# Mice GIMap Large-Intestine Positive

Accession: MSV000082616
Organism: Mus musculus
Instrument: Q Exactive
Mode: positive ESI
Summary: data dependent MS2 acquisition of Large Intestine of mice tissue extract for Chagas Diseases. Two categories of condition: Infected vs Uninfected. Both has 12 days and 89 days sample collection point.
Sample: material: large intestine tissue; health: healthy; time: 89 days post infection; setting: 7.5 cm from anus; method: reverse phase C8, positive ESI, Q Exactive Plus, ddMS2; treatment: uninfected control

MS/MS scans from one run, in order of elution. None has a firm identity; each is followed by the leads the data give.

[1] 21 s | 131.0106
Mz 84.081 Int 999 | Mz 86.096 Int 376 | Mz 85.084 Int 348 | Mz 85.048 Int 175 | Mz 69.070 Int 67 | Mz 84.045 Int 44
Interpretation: No confident formula. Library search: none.

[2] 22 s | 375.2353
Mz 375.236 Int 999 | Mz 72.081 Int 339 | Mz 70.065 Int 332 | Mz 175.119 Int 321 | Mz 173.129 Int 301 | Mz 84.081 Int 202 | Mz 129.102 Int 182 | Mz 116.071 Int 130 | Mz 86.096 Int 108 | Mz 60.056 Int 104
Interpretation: [M+H]+ of C15H30N6O5; a weak lead is threonylvalylarginine, CC(C)C(NC(=O)C(N)C(C)O)C(=O)NC(CCCN=C(N)N)C(=O)O or something close to it. Likely class: Polypeptides. (p = 0.51).
Ranked candidates for C15H30N6O5 [M+H]+: threonylvalylarginine, CC(C)C(NC(=O)C(N)C(C)O)C(=O)NC(CCCN=C(N)N)C(=O)O 39%; other 61%
Assigned peaks: 70.065: C4H8N+; 72.081: C4H10N+; 84.081: C5H10N+; 86.096: C5H12N+; 116.071: C5H10NO2+; 129.102: C6H13N2O+; 173.129: C8H17N2O2+; 175.119: C6H15N4O2+; 375.236: C15H31N6O5+ (precursor)

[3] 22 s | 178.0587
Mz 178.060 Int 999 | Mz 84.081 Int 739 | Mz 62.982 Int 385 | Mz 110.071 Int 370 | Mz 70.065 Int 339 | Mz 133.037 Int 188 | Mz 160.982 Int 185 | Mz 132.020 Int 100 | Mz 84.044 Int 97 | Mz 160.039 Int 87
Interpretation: The ion is C6H9N3NaO2+.

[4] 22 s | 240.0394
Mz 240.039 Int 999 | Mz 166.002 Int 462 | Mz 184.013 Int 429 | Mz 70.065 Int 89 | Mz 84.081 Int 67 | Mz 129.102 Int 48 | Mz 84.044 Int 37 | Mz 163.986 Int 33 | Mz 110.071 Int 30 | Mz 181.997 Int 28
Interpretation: Low-mass fragments fit 84.044 C4H6NO+. No confident formula. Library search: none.

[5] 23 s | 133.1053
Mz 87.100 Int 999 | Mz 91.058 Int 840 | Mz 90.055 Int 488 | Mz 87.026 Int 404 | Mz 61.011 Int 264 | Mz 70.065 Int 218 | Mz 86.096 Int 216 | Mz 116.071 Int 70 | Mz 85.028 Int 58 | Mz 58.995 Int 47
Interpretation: The ion is C6H14NO2+. What was isolated is the M+1 isotope of that ion.

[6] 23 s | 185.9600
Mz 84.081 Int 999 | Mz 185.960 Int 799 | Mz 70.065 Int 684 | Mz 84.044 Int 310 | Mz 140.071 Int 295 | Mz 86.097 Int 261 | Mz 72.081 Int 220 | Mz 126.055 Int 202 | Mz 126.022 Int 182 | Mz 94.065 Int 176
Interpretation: No confident formula. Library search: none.

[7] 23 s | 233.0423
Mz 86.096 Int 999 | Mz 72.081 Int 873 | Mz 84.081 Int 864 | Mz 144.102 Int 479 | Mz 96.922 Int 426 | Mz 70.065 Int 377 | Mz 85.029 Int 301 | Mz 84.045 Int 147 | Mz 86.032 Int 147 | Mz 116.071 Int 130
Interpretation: Low-mass fragments fit 116.071 C5H10NO2+, 85.029 C4H5O2+, 84.081 C5H10N+, 84.045 C4H6NO+, 72.081 C4H10N+, 70.065 C4H8N+. No confident formula. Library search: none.

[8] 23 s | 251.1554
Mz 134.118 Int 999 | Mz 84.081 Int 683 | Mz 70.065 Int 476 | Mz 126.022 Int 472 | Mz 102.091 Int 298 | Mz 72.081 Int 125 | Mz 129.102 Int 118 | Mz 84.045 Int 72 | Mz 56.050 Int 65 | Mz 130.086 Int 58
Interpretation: Low-mass fragments fit 134.118 C6H16NO2+, 130.086 C6H12NO2+, 129.102 C6H13N2O+, 102.091 C5H12NO+, 84.081 C5H10N+, 72.081 C4H10N+, 70.065 C4H8N+, 56.050 C3H6N+. No confident formula. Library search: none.
